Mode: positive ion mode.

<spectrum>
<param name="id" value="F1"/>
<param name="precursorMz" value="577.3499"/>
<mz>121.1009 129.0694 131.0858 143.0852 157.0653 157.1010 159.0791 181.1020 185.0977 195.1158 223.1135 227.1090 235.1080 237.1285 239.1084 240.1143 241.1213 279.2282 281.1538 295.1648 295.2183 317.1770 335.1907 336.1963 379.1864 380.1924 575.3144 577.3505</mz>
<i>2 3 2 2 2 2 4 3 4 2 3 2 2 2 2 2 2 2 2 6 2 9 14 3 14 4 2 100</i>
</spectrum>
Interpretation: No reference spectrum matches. No formula scored well. Small ions: 157.1010 C12H13+, 143.0852 C11H11+, 131.0858 C10H11+, 129.0694 C10H9+, 121.1009 C9H13+. RT = 7.2 min

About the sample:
Sample origin: Alcyonacea (coral)
MS platform: maXis 4G
Preparation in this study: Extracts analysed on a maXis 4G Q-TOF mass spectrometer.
Study design: Extracts of coral samples and some cyanobacterial collections were profiled by LC-MS/MS for a GNPS molecular networking survey.
Method: maXis 4G, LC-MS/MS
Material: coral extract
Title: SIO coral
Repository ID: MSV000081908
